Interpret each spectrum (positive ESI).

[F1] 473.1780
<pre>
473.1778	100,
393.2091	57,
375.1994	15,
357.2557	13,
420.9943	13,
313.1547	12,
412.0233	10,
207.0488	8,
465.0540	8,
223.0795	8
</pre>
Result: Precursor loses HPO3 to 393.2091, H3PO4 to 375.1994. Retention time: 131 s.

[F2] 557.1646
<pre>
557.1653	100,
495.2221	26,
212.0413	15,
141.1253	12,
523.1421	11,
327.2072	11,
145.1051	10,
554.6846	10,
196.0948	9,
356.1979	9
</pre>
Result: No annotation. Retention time: 259 s.

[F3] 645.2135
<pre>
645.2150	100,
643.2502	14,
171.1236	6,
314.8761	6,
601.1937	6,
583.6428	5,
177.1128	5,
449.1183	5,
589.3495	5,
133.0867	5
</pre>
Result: Low-mass fragments fit 133.0867 C6H13O3+. Often a marker: 133.0867 (polyethylene glycol unit); isomers are possible. Retention time: 263 s.

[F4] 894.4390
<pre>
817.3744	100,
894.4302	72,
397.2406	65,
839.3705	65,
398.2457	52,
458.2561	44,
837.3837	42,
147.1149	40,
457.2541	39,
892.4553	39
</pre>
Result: Tentative composition C41H68NO20+. Another ion of the same compound would help confirm this. Retention time: 341 s.

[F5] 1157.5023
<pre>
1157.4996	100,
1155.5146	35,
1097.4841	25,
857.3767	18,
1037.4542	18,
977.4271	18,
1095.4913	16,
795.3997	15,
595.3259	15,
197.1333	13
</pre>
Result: Precursor loses C2H4O2 to 1097.4841. Retention time: 361 s.

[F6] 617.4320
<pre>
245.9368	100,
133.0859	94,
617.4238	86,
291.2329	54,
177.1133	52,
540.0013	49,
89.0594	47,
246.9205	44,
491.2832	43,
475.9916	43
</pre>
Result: Low-mass fragments fit 133.0859 C6H13O3+, 89.0594 C4H9O2+. Often a marker: 133.0859 (polyethylene glycol unit), 89.0594 (polyethylene glycol unit); isomers are possible. Retention time: 383 s.

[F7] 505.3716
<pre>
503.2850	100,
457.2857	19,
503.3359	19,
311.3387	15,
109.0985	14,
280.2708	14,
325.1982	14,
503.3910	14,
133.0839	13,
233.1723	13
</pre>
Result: Unassigned. Retention time: 513 s.

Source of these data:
Sample origin: Homo sapiens
Mass spectrometer: maXis impact HD
Extract: 90% ethanol-water
Method: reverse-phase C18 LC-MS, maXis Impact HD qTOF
Material: stool (fecal swab)
Project: American Gut Phase 1 - Metabolomics
Keywords: human, stool, fecal, metabolome
MassIVE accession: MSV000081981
